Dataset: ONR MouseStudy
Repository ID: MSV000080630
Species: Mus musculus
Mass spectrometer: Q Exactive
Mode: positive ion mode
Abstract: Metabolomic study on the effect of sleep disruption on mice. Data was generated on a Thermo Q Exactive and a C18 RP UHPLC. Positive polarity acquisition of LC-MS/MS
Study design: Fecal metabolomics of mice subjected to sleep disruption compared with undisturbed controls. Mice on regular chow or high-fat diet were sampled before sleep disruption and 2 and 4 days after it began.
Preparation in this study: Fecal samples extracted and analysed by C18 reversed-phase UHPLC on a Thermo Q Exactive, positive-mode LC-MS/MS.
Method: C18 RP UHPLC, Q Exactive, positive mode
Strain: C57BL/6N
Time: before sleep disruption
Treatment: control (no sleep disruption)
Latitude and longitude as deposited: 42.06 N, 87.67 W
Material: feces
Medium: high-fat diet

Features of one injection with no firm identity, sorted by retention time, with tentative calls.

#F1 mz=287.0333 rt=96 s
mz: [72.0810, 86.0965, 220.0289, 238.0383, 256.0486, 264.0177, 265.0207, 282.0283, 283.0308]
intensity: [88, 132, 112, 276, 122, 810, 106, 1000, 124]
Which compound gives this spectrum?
Small ions: 86.0965 C5H12N+, 72.0810 C4H10N+.

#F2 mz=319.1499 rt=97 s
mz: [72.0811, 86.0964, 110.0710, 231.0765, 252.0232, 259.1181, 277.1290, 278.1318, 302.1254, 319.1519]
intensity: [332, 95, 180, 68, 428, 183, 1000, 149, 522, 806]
label: ["C4H10N+", "C5H12N+", "C5H8N3+", "C12H11N2O3+ loss of C2H8N4", null, "C13H15N4O2+ loss of CH4N2O", "C13H17N4O3+ loss of CH2N2", null, "C14H16N5O3+ loss of NH3", "precursor"]
Annotation?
Ion formula probably C14H19N6O3+. This scan alone may not settle the call.

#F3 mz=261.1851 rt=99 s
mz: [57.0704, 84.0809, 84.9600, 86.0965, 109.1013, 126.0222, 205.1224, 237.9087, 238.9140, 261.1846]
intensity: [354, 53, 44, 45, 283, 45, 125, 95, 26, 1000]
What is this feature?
Neutral losses: C4H8 to 205.1224. Small ions: 109.1013 C8H13+, 86.0965 C5H12N+, 84.0809 C5H10N+, 57.0704 C4H9+.

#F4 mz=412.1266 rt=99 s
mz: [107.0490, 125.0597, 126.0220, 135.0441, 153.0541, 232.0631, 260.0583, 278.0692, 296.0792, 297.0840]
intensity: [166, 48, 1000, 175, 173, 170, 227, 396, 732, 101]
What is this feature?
Ranked ion formulas (unconfirmed): C15H26NO10S+ (score 0.23, explains 96%). Neutral losses: C6H12O6 to 232.0631.

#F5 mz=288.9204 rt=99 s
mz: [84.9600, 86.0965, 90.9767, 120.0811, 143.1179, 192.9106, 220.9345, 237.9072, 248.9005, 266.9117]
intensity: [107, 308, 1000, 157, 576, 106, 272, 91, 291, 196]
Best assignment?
Reads as inorganic or metal-containing ion. This scan alone may not settle the call.

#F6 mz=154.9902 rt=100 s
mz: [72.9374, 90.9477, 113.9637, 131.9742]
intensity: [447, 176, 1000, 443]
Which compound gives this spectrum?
Reads as inorganic or metal-containing ion.

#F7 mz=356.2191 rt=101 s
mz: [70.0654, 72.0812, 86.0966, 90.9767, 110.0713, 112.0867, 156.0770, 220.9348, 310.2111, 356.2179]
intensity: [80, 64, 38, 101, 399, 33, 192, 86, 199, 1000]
label: ["C4H8N+", "C4H10N+", "C5H12N+", null, "C5H8N3+", "C5H10N3+", "C6H10N3O2+", null, "C16H28N3O3+ loss of CH2O2", "precursor"]
Which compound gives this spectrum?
Ion C17H30N3O5+, likely [M+H]+ of C17H29N3O5; structure open. This scan alone may not settle the call.

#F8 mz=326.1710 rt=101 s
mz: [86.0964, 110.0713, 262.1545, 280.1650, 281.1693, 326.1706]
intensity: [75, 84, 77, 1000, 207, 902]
label: ["C5H12N+", "C5H8N3+", "C14H20N3O2+ loss of CH2O2 + H2O", "C14H22N3O3+ loss of CH2O2", null, "precursor"]
What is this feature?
Ion C15H24N3O5+, likely [M+H]+ of C15H23N3O5; structure open. Class: Carboxylic acids and derivatives.
Ranked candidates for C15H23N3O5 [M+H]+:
O=C(O)CCCCCCCC(=O)NC(Cc1cnc[nH]1)C(=O)O (in silico), p=0.20
not listed, p=0.80

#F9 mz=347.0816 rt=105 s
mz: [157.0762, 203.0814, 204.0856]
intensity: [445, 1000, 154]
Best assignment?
Ranked ion formulas (unconfirmed): C15H15N4O4S+ (score 0.16, explains 84%). Small ions: 157.0762 C10H9N2+.

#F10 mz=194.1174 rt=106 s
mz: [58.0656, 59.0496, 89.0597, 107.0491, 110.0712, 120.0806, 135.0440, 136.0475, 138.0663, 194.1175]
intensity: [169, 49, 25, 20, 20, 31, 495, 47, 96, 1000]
label: ["C3H8N+", "C3H7O+", null, "C7H7O+ loss of C4H9NO", null, "C8H10N+ loss of C3H6O2", "C8H7O2+ loss of C3H9N", null, null, "precursor"]
What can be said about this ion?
Ion C11H16NO2+, likely [M]+ of C11H16NO2; structure open.
Ranked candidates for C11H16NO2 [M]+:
(4-carboxyphenyl)methyl-trimethylazanium, C[N+](C)(C)Cc1ccc(C(=O)O)cc1, p=0.55
(3-carboxyphenyl)methyl-trimethylazanium, C[N+](C)(C)Cc1cccc(C(=O)O)c1, p=0.06
not listed, p=0.39

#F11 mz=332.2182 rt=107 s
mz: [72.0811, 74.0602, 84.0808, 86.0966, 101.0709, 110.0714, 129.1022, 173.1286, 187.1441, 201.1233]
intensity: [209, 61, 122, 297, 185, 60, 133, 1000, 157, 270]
label: ["C4H10N+", "C3H8NO+", "C5H10N+", "C5H12N+", "C4H9N2O+", "C5H8N3+", "C6H13N2O+", "C8H17N2O2+", "C9H19N2O2+", "C9H17N2O3+"]
Which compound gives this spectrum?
Ion C15H30N3O5+, likely [M+H]+ of C15H29N3O5; structure open.
Ranked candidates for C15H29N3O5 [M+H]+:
Thr-Val-Leu, CC(C)CC(NC(=O)C(NC(=O)C(N)C(C)O)C(C)C)C(=O)O, p=0.20
Thr-Val-Ile, CCC(C)C(NC(=O)C(NC(=O)C(N)C(C)O)C(C)C)C(=O)O, p=0.14
not listed, p=0.66

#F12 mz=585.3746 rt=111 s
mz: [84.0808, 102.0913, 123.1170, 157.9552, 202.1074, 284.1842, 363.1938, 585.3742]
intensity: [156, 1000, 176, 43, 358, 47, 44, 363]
label: ["C5H10N+", "C5H12NO+", "C9H15+", null, "C9H16NO4+", "C15H26NO4+", null, "precursor"]
Which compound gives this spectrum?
Ion formula probably C30H53N2O9+.
Ranked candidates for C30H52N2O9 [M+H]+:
CC1(C)CC(OC(=O)CCC(=O)OC2CC(C)(C)N(CCOC(=O)CCC(=O)O)C(C)(C)C2)CC(C)(C)N1CCO (in silico), p=0.10
not listed, p=0.90

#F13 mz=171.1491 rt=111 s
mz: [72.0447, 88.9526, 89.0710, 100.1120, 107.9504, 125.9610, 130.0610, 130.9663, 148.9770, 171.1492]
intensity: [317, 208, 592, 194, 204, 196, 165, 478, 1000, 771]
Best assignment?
Ion formula probably C9H19N2O+. Much of the strong signal is not assigned to this ion.

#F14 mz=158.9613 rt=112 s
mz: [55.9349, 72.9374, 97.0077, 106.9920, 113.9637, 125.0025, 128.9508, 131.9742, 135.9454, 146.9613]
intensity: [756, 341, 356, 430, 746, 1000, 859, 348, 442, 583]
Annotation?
Reads as inorganic or metal-containing ion.

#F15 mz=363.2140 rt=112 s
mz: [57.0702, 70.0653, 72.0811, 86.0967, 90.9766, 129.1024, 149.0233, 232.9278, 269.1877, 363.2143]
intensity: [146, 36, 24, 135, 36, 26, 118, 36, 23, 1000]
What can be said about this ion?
Small ions: 86.0967 C5H12N+, 72.0811 C4H10N+, 70.0653 C4H8N+, 57.0702 C4H9+. Commonly read as 86.0967 (leucine or isoleucine immonium), 70.0653 (proline immonium), though other structures fit.
